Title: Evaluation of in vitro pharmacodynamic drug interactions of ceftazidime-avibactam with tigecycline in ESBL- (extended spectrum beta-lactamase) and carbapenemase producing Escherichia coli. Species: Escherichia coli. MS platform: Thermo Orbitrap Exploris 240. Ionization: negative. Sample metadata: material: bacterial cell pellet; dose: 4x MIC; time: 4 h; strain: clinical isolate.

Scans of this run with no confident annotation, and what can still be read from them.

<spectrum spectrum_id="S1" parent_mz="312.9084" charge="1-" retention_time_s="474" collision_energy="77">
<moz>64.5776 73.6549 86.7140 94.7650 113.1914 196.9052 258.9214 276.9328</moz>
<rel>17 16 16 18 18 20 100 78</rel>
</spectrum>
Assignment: Reads as silver adduct ion (AgC8H4N3O2S-).

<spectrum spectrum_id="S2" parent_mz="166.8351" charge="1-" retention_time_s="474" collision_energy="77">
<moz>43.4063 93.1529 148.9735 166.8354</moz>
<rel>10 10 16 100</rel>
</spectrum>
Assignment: Likely inorganic or metal-containing ion. A better scan would help confirm this. The spectrum may be mixed.

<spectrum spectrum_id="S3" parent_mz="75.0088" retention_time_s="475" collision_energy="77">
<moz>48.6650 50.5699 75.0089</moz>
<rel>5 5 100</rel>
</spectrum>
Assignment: Composition C2H3O3-; not identified further. A better scan would help confirm this.

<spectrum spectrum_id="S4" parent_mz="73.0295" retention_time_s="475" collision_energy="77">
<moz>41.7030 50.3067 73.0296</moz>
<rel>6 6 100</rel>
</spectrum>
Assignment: Composition C3H5O2-; not identified further. A better scan would help confirm this.

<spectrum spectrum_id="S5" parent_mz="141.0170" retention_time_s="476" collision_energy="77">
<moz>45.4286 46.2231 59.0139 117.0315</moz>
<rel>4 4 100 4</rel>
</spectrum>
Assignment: Likely formula C3H6O2 ([M-H+HCOONa]-, ion C4H6NaO4-). This ion alone may not settle the call.

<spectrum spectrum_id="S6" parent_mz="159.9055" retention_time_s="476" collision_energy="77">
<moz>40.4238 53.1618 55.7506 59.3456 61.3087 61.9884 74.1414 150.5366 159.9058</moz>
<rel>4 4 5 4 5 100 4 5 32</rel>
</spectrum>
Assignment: Likely inorganic or metal-containing ion. A better scan would help confirm this.

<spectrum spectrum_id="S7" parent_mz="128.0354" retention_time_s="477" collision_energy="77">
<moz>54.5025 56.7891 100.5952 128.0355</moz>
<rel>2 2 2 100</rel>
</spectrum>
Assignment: Composition C5H6NO3-; not identified further. A better scan would help confirm this.

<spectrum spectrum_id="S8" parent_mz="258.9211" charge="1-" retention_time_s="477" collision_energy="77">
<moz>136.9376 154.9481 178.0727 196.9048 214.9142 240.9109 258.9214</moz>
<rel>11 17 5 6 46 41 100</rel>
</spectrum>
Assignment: Likely inorganic or metal-containing ion.
